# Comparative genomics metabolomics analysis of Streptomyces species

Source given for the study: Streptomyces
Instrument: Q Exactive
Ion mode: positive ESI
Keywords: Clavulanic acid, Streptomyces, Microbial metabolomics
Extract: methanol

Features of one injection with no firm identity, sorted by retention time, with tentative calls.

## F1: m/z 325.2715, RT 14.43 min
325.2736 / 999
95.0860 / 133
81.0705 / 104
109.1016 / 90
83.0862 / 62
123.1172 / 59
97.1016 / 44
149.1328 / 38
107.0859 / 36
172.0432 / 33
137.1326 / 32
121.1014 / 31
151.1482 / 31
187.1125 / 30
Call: Tentative composition C20H37O3+.
Assigned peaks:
325.2736 = C20H37O3+ (precursor)
151.1482 = C11H19+
149.1328 = C11H17+
137.1326 = C10H17+
123.1172 = C9H15+
121.1014 = C9H13+
109.1016 = C8H13+
107.0859 = C8H11+
97.1016 = C7H13+
95.0860 = C7H11+
83.0862 = C6H11+
81.0705 = C6H9+

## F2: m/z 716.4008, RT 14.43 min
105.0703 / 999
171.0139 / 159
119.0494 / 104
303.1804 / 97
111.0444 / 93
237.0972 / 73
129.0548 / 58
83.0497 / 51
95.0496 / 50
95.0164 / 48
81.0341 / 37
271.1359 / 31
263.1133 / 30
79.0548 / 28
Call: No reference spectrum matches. Tentative formulas, best first: C39H58NO11+ (score 0.59, explains 96%). Assuming C39H58NO11+: main product ions: 303.1804 C15H27O6+, 237.0972 C9H17O7+, 171.0139 C3H7O8+, 129.0548 C6H9O3+, 119.0494 C8H7O+, 111.0444 C6H7O2+, 105.0703 C8H9+, 95.0496 C6H7O+, 83.0497 C5H7O+.

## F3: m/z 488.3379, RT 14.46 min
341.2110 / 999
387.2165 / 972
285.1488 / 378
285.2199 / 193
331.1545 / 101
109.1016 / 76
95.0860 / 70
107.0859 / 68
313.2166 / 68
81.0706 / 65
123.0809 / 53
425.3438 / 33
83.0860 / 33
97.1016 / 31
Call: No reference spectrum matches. Tentative formulas, best first: C29H46NO5+ (score 0.55, explains 85%). Assuming C29H46NO5+: peaks explained: 387.2165 C23H31O5+, 341.2110 C22H29O3+, 331.1545 C19H23O5+, 313.2166 C21H29O2+, 285.1488 C18H21O3+, 123.0809 C8H11O+, 109.1016 C8H13+, 107.0859 C8H11+, 95.0860 C7H11+, 81.0706 C6H9+.

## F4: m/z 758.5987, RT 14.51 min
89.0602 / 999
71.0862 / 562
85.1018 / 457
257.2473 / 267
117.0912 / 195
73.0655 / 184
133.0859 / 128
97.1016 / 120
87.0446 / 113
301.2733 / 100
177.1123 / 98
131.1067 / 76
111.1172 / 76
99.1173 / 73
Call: Tentatively CCCCCCCCCCCCCCCCCOCCOCCOCCOCCOCCOCCOCCOCCOCCOCCOCCO or a related isomer (C39H80O12, [M+NH4]+). Likely class: Organooxygen compounds.
Assigned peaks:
257.2473 = C16H33O2+
177.1123 = C8H17O4+
133.0859 = C6H13O3+
131.1067 = C7H15O2+
117.0912 = C6H13O2+
111.1172 = C8H15+
99.1173 = C7H15+
97.1016 = C7H13+
89.0602 = C4H9O2+
87.0446 = C4H7O2+
85.1018 = C6H13+
73.0655 = C4H9O+
71.0862 = C5H11+

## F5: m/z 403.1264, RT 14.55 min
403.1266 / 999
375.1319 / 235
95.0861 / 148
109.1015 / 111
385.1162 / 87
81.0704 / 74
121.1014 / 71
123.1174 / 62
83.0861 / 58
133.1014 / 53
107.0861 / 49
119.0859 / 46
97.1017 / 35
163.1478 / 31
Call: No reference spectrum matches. Tentative formulas, best first: C16H24N2O8P+ (score 0.47, explains 89%); C14H27O11S+ (score 0.27, explains 89%); C21H20N2NaO5+ (score 0.10, explains 89%). Neutral losses: H2O to 385.1162, CO to 375.1319. Small ions: 133.1014 C10H13+, 123.1174 C9H15+, 121.1014 C9H13+, 119.0859 C9H11+, 109.1015 C8H13+, 107.0861 C8H11+, 97.1017 C7H13+, 95.0861 C7H11+, 83.0861 C6H11+, 81.0704 C6H9+.

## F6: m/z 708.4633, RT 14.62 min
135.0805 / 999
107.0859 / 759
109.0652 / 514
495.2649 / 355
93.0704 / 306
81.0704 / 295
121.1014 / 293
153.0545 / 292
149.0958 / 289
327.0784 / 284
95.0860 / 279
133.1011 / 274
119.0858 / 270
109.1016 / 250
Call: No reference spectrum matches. No formula scored well. Small ions: 135.0805 C9H11O+, 133.1011 C10H13+, 121.1014 C9H13+, 119.0858 C9H11+, 109.1016 C8H13+, 109.0652 C7H9O+, 107.0859 C8H11+, 95.0860 C7H11+, 93.0704 C7H9+, 81.0704 C6H9+.

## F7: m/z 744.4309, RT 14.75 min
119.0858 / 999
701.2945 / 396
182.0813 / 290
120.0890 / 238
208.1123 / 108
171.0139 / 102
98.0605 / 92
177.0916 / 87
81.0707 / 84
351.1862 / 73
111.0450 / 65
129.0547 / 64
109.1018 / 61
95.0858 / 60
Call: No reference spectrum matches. No formula scored well. Small ions: 129.0547 C6H9O3+, 119.0858 C9H11+, 109.1018 C8H13+, 98.0605 C5H8NO+, 95.0858 C7H11+, 81.0707 C6H9+.

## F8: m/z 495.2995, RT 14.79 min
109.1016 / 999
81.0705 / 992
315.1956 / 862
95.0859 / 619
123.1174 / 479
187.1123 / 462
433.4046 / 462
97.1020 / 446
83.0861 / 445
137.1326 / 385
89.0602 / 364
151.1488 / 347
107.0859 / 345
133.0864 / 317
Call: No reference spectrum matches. No formula scored well. Small ions: 151.1488 C11H19+, 137.1326 C10H17+, 133.0864 C6H13O3+, 123.1174 C9H15+, 109.1016 C8H13+, 107.0859 C8H11+, 97.1020 C7H13+, 95.0859 C7H11+, 89.0602 C4H9O2+, 83.0861 C6H11+, 81.0705 C6H9+. Possible markers: 133.0864 (polyethylene glycol unit), 89.0602 (polyethylene glycol unit).

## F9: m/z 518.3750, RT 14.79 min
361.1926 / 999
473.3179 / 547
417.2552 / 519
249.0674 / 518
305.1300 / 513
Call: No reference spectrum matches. Tentative formulas, best first: C31H53NO3P+ (score 0.20, explains 100%). Neutral losses: C2H7N to 473.3179.

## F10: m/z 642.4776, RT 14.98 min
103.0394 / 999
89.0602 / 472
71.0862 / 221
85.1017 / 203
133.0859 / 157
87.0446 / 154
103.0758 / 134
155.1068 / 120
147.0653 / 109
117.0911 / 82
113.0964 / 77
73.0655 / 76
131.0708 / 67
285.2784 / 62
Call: Tentatively CCCCCCCCCCCCCCOCCOCCOCCOCCOCCOCCOCCOCCOCC(=O)O or a related isomer (C32H64O11, [M+NH4]+). Likely class: Carboxylic acids and derivatives.
Assigned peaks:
285.2784 = C18H37O2+
155.1068 = C9H15O2+
147.0653 = C6H11O4+
133.0859 = C6H13O3+
131.0708 = C6H11O3+
117.0911 = C6H13O2+
113.0964 = C7H13O+
103.0758 = C5H11O2+
103.0394 = C4H7O3+
89.0602 = C4H9O2+
87.0446 = C4H7O2+
85.1017 = C6H13+
73.0655 = C4H9O+
71.0862 = C5H11+
Structure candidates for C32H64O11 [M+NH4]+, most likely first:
CCCCCCCCCCCCCCOCCOCCOCCOCCOCCOCCOCCOCCOCC(=O)O 0.58
something else 0.42

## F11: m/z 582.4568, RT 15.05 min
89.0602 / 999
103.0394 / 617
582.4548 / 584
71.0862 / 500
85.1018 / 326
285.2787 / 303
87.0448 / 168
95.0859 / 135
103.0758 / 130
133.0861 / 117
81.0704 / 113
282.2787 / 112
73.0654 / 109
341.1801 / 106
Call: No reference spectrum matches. Tentative formulas, best first: C30H64NO9+ (score 0.65, explains 89%). Assuming C30H64NO9+: fragment formulas: 285.2787 C18H37O2+, 133.0861 C6H13O3+, 103.0758 C5H11O2+, 103.0394 C4H7O3+, 95.0859 C7H11+, 89.0602 C4H9O2+, 87.0448 C4H7O2+, 85.1018 C6H13+, 81.0704 C6H9+, 73.0654 C4H9O+, 71.0862 C5H11+.

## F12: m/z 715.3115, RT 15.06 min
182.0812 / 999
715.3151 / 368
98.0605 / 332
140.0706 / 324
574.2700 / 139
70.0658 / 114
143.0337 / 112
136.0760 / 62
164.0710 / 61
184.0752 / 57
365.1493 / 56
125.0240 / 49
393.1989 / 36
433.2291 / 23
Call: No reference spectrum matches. No formula scored well. Small ions: 140.0706 C7H10NO2+, 136.0760 C8H10NO+, 98.0605 C5H8NO+, 70.0658 C4H8N+.

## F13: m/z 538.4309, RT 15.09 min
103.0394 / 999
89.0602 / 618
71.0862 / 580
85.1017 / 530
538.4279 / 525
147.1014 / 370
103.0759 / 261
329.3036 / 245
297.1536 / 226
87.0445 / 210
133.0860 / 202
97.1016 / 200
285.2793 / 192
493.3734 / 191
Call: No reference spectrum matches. Tentative formulas, best first: C28H60NO8+ (score 0.60, explains 91%). Assuming C28H60NO8+: main product ions: 493.3734 C26H53O8+, 285.2793 C18H37O2+, 147.1014 C7H15O3+, 103.0759 C5H11O2+, 103.0394 C4H7O3+, 97.1016 C7H13+, 87.0445 C4H7O2+, 85.1017 C6H13+, 71.0862 C5H11+. Neutral losses: C2H7N to 493.3734.

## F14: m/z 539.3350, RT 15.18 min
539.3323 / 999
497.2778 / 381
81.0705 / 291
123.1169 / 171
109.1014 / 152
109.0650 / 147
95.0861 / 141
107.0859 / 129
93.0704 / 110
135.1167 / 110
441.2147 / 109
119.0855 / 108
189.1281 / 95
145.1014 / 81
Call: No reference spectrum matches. No formula scored well. Small ions: 145.1014 C11H13+, 135.1167 C10H15+, 123.1169 C9H15+, 119.0855 C9H11+, 109.1014 C8H13+, 109.0650 C7H9O+, 107.0859 C8H11+, 95.0861 C7H11+, 93.0704 C7H9+, 81.0705 C6H9+.

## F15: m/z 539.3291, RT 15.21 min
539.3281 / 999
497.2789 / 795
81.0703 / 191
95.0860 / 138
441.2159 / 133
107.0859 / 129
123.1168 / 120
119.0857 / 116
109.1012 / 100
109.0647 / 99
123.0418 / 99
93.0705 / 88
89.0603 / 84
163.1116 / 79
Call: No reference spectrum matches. No formula scored well. Small ions: 123.1168 C9H15+, 119.0857 C9H11+, 109.1012 C8H13+, 109.0647 C7H9O+, 107.0859 C8H11+, 95.0860 C7H11+, 93.0705 C7H9+, 89.0603 C4H9O2+, 81.0703 C6H9+.

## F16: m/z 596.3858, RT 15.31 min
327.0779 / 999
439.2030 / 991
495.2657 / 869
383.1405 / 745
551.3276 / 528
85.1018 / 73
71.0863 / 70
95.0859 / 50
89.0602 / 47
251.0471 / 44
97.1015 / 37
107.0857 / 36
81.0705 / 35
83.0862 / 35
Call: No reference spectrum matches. No formula scored well. Small ions: 85.1018 C6H13+, 71.0863 C5H11+.

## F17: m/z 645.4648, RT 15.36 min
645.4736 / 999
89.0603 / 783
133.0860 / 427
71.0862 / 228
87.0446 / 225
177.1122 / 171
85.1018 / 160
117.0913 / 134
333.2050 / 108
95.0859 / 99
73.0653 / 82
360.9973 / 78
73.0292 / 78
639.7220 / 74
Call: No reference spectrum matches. No formula scored well. Small ions: 133.0860 C6H13O3+, 117.0913 C6H13O2+, 95.0859 C7H11+, 89.0603 C4H9O2+, 87.0446 C4H7O2+, 85.1018 C6H13+, 73.0653 C4H9O+, 73.0292 C3H5O2+, 71.0862 C5H11+. Possible markers: 133.0860 (polyethylene glycol unit), 89.0603 (polyethylene glycol unit).

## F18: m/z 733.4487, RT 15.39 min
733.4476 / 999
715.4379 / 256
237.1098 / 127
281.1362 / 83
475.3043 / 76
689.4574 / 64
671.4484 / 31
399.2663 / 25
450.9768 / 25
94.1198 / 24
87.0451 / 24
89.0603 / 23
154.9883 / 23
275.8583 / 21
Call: Likely formula C39H66O11 ([M+Na]+, ion C39H66NaO11+).

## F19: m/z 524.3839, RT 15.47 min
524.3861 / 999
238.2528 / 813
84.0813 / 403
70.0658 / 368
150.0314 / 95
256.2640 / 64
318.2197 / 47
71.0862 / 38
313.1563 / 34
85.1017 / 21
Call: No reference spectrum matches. Tentative formulas, best first: C32H50N3O3+ (score 0.44, explains 98%). Small ions: 84.0813 C5H10N+, 70.0658 C4H8N+. Possible markers: 84.0813 (lysine or pipecolate immonium), 70.0658 (proline immonium).

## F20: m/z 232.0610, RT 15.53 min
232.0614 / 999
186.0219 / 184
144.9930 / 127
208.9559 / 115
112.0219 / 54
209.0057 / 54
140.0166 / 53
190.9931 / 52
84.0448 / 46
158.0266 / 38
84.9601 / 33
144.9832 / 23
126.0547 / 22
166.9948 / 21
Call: Tentative composition C7H15NNaO4S+. The call may need more than this one scan.

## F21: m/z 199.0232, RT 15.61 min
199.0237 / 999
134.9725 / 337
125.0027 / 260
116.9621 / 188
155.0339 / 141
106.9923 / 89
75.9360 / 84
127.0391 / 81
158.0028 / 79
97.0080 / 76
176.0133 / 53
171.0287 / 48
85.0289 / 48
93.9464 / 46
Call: Composition C8H7O6+; not identified further. This scan alone may not settle the call.

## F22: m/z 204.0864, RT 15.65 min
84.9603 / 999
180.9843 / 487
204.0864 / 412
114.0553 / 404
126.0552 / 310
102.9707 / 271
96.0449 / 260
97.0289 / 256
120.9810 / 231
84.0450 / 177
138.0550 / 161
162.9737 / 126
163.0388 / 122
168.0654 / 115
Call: Composition C8H14NO5+; not identified further. Much of the strong signal is not assigned to this ion.

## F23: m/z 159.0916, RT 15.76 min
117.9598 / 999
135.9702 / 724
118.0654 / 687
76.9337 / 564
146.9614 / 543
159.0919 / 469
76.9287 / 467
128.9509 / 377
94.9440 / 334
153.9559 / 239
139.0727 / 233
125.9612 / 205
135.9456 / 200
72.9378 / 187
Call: Tentative composition C10H11N2+. Much of the strong signal is not assigned to this ion.

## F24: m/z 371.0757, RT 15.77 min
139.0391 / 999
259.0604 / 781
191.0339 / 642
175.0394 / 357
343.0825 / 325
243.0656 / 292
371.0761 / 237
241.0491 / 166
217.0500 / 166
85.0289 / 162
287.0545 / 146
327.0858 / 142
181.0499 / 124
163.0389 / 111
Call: Tentative composition C19H15O8+.
Assigned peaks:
371.0761 = C19H15O8+ (precursor)
343.0825 = C18H15O7+ loss of CO
259.0604 = C14H11O5+
243.0656 = C14H11O4+
217.0500 = C12H9O4+
191.0339 = C10H7O4+
181.0499 = C9H9O4+
175.0394 = C10H7O3+
163.0389 = C9H7O3+
139.0391 = C7H7O3+
85.0289 = C4H5O2+

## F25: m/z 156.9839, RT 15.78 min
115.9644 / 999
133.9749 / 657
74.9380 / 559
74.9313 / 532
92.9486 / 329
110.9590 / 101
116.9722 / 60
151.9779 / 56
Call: Likely inorganic or metal-containing ion.

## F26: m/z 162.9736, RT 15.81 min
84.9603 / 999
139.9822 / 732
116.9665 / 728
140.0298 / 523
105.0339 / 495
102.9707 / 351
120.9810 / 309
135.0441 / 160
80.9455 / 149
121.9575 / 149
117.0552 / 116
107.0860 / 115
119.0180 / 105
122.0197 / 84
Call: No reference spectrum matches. No formula scored well.

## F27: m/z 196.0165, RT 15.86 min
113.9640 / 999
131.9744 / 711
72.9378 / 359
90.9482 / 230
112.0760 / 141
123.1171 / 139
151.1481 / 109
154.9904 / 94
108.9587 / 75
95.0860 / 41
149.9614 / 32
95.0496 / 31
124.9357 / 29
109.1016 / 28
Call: Likely inorganic or metal-containing ion.

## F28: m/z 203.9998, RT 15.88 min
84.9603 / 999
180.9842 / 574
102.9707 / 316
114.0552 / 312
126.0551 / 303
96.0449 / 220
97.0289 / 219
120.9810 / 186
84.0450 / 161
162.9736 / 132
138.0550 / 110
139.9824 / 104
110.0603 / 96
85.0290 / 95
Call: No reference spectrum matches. No formula scored well.
